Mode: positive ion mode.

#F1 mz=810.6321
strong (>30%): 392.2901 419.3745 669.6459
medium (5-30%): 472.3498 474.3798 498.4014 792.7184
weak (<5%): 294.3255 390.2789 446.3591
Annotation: Best ion formula, uncertain: C47H89NO7P+. Likely class: Glycerophospholipids. (p = 0.68). It comes off at 3875 s.
Fragment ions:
  390.2789: C27H36NO+
  392.2901: C20H43NO4P+
  419.3745: C27H49NO2+•
  446.3591: C28H48NO3+

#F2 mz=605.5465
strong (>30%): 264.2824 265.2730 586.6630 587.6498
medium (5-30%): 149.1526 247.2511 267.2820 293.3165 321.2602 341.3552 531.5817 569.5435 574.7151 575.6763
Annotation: Composition C39H73O4+; not identified further. A better scan would help confirm this. It comes off at 3876 s.

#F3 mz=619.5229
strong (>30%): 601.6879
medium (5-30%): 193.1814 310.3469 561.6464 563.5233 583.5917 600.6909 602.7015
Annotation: Reads as inorganic or metal-containing ion. (p = 0.65). It comes off at 3877 s.

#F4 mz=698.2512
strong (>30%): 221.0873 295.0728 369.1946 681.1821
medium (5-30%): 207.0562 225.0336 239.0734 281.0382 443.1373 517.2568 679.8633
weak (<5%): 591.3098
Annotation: Reads as siloxane background ion. A better scan would help confirm this. (p = 0.93). It comes off at 3878 s.

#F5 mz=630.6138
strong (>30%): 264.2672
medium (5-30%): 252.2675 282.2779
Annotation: Tentatively the lipid Cer 42:2;O2 (C42H81NO3, [M+H-H2O]+). (p = 0.67). It comes off at 3879 s.
Fragment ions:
  252.2675: C17H34N+
  264.2672: C18H34N+
  282.2779: C18H36NO+

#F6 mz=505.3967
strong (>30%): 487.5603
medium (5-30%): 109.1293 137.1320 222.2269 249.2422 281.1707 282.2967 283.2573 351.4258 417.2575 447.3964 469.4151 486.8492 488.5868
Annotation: Reads as siloxane background ion. A better scan would help confirm this. (p = 0.93). It comes off at 3879 s.

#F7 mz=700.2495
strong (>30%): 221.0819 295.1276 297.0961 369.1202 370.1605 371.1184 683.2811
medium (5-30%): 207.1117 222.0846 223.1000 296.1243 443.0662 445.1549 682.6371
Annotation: Reads as siloxane background ion. A better scan would help confirm this. (p = 0.93). It comes off at 3880 s.

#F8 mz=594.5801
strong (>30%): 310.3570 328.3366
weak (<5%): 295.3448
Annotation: Composition C38H76NO3+; not identified further. Likely class: Fatty Acyls. A better scan would help confirm this. (p = 0.98). It comes off at 3883 s.

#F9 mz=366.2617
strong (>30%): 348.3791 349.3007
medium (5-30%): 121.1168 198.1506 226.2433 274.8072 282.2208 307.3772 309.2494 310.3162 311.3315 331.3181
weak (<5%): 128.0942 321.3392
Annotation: Best ion formula, uncertain: C21H36NO4+. It comes off at 3887 s.

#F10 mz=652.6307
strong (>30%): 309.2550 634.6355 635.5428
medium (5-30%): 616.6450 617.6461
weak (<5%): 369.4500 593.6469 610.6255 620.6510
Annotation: Reads as inorganic or metal-containing ion. (p = 0.65). It comes off at 3891 s.

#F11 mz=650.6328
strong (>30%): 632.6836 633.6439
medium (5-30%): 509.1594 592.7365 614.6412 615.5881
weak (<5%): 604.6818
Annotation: Reads as inorganic or metal-containing ion. (p = 0.65). It comes off at 3893 s.

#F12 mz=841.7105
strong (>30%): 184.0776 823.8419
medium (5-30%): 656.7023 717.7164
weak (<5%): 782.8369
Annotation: Tentatively the lipid SM 44:2;O2 (C49H97N2O6P, [M+H]+). It comes off at 3895 s.

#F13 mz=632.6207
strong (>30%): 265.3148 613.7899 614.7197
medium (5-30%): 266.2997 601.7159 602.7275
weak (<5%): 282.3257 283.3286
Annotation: Reads as inorganic or metal-containing ion. (p = 0.80). It comes off at 3897 s.

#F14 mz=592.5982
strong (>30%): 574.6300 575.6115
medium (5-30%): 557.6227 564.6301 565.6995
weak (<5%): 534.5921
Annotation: Reads as inorganic or metal-containing ion. (p = 0.65). It comes off at 3898 s.

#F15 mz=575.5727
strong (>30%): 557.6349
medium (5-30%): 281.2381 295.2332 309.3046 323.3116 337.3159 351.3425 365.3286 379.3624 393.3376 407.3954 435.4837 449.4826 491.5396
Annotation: Best ion formula, uncertain: C39H75O2+. This ion alone may not settle the call. Much of the strong signal is not assigned to this ion. It comes off at 3899 s.

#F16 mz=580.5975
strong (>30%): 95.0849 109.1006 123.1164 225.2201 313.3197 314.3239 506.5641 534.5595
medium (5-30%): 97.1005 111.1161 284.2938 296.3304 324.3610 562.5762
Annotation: Best ion formula, uncertain: C38H78NO2+. A better scan would help confirm this. (p = 0.72). It comes off at 3920 s.
Fragment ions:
  95.0849: C7H11+
  97.1005: C7H13+
  109.1006: C8H13+
  111.1161: C8H15+
  123.1164: C9H15+
  225.2201: C15H29O+
  284.2938: C18H38NO+
  296.3304: C20H42N+
  324.3610: C22H46N+
  506.5641: C35H72N+
  534.5595: C36H72NO+

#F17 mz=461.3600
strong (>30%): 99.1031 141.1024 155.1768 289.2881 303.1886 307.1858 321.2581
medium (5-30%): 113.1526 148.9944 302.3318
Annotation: Best ion formula, uncertain: C29H49O4+. Much of the strong signal is not assigned to this ion. It comes off at 3925 s.

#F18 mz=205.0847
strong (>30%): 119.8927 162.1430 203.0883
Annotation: Best ion formula, uncertain: C12H13O3+. It comes off at 3927 s.

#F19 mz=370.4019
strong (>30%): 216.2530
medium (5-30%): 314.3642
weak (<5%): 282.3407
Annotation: Composition C24H52NO+; not identified further. A better scan would help confirm this. Much of the strong signal is not assigned to this ion. It comes off at 3931 s.

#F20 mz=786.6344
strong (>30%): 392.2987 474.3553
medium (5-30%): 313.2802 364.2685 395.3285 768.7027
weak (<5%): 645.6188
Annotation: Composition C45H89NO7P+; not identified further. A better scan would help confirm this. It comes off at 3935 s.

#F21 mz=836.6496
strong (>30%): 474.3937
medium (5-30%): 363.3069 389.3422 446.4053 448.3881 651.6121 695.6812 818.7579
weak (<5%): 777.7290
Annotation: Best ion formula, uncertain: C49H91NO7P+. A better scan would help confirm this. (p = 0.77). It comes off at 3940 s.
Fragment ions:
  448.3881: C25H55NO3P+
  474.3937: C30H52NO3+

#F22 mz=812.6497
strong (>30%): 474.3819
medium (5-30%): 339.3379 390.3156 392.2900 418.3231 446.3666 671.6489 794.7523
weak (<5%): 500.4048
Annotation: Composition C47H91NO7P+; not identified further. Likely class: Glycerophospholipids. A better scan would help confirm this. (p = 0.96). It comes off at 3943 s.
Fragment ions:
  392.2900: C20H43NO4P+

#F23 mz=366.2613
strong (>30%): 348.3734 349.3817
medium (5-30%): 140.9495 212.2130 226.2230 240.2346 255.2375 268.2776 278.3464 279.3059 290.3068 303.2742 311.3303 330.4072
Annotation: Best ion formula, uncertain: C21H36NO4+. A better scan would help confirm this. It comes off at 3948 s.

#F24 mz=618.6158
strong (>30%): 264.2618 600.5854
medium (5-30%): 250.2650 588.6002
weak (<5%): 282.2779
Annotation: Composition C41H80NO2+; not identified further. A better scan would help confirm this. It comes off at 3949 s.

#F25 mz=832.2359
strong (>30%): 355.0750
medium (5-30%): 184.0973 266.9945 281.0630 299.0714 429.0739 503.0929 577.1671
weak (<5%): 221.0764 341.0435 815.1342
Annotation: Reads as siloxane background ion. A better scan would help confirm this. (p = 0.93). It comes off at 3967 s.

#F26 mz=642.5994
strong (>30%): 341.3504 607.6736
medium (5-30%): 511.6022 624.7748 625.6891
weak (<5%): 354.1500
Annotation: Best ion formula, uncertain: C39H80NO5+. Much of the strong signal is not assigned to this ion. It comes off at 3970 s.

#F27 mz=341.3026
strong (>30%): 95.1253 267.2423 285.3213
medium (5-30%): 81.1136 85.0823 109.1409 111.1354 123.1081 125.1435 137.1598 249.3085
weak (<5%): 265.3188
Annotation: Composition C21H41O3+; not identified further. A better scan would help confirm this. It comes off at 3972 s.

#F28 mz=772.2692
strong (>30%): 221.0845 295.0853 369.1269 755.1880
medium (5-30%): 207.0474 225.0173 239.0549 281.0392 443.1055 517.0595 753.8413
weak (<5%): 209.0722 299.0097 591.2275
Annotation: Reads as siloxane background ion. A better scan would help confirm this. (p = 0.93). It comes off at 3973 s.

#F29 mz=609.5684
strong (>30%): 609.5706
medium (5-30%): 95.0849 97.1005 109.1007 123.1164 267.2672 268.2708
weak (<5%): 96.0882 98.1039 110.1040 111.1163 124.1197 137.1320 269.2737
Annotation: Best ion formula, uncertain: C39H75O4+. The selected precursor is its M+2 isotope peak. (p = 0.56). It comes off at 3974 s.

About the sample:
Organism: Homo sapiens
Instrument: LTQ Orbitrap Velos
Extract: MPLEx chloroform phase (lipids)
Time: 12 h
Material: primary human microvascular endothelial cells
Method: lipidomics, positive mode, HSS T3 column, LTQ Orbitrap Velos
Treatment: icMERS-CoV infection
Title: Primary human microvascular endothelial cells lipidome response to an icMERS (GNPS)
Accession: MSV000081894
